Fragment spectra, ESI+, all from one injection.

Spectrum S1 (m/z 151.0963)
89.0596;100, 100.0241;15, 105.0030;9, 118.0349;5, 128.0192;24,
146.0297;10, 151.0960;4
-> Tentatively Triethylene glycol, OCCOCCOCCO or a related isomer (C6H14O4, [M+H]+). Class: Organooxygen compounds. Estimated probability 0.52. Elutes at 508 s.
Possible structures for C6H14O4 [M+H]+ (probability): Triethylene glycol, OCCOCCOCCO: 0.46; none of these: 0.54

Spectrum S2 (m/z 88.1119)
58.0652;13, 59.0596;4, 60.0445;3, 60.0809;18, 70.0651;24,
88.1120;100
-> Assigned ions: 60.0809 C3H10N+, 58.0652 C3H8N+. C5H14N+; most likely C5H13N as [M+H]+. No structure assigned. Elutes at 516 s.

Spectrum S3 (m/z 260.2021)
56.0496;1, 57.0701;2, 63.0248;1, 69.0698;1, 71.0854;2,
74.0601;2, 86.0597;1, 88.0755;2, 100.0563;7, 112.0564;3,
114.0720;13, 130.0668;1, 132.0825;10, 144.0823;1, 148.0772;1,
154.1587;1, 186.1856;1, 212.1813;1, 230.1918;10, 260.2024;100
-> Neutral losses: CH2O to 230.1918. Small ions: 88.0755 C4H10NO+, 74.0601 C3H8NO+, 71.0854 C5H11+, 57.0701 C4H9+, 56.0496 C3H6N+. Elutes at 520 s.

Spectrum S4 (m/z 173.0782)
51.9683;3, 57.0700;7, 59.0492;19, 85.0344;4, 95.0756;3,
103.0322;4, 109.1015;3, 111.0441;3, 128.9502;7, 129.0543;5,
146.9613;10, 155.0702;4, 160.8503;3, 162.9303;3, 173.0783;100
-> Composition C6H14NaO4+; not identified further. Another ion of the same compound would help confirm this. Elutes at 531 s.

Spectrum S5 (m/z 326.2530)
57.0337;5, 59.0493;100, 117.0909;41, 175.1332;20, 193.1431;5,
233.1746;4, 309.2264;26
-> Likely PPG (5), CC(O)COC(C)COC(C)COC(C)COC(C)CO (C15H32O6, [M+NH4]+). Class: Organooxygen compounds. Estimated probability 0.71. Elutes at 540 s.
Possible structures for C15H32O6 [M+NH4]+ (probability): PPG (5), CC(O)COC(C)COC(C)COC(C)COC(C)CO: 0.71; OCCCOCCCOCCCOCCCOCCCO: 0.09; CC(O)COCC(C)OC(C)COCC(C)OC(C)CO: 0.03; none of these: 0.17

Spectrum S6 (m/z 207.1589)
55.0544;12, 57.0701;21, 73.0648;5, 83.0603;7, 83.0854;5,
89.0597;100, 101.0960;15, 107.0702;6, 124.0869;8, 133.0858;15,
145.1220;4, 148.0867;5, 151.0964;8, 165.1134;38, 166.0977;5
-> Main product ions: 133.0858 C6H13O3+, 101.0960 C6H13O+, 89.0597 C4H9O2+, 57.0701 C4H9+. Likely Triethylene glycol monobutyl ether, CCCCOCCOCCOCCO (C10H22O4, [M+H]+). Class: Organooxygen compounds. Estimated probability 0.87. Elutes at 542 s.
Possible structures for C10H22O4 [M+H]+ (probability): Triethylene glycol monobutyl ether, CCCCOCCOCCOCCO: 0.87; none of these: 0.13

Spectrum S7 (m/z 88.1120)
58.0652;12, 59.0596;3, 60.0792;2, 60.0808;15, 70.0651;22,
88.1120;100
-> Fragments: 60.0808 C3H10N+, 58.0652 C3H8N+. C5H14N+; most likely C5H13N as [M+H]+. No structure assigned. Elutes at 549 s.

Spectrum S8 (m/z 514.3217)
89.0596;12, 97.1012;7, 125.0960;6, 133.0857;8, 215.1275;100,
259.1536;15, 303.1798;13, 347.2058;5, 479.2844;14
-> Fragments: 259.1536 C13H23O5+, 215.1275 C11H19O4+. C23H48NO11+; most likely C23H44O11 as [M+NH4]+. No structure assigned. Estimated probability 0.87. Elutes at 566 s.
Possible structures for C23H44O11 [M+NH4]+ (probability): O=C(O)CCCCCCCC(=O)OCCOCCOCCOCCOCCOCCOCCO (in silico): 0.15; O=C(CCCCCCCC(=O)OCCOCCOCCOCCO)OCCOCCOCCO (in silico): 0.07; none of these: 0.78

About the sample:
Species: Komagataella phaffii
Acquired on: Q Exactive HF
Sample metadata: method: reverse phase, positive mode, DDA, Q Exactive HF
Title: Komagataella phaffii metabolites RP ACN
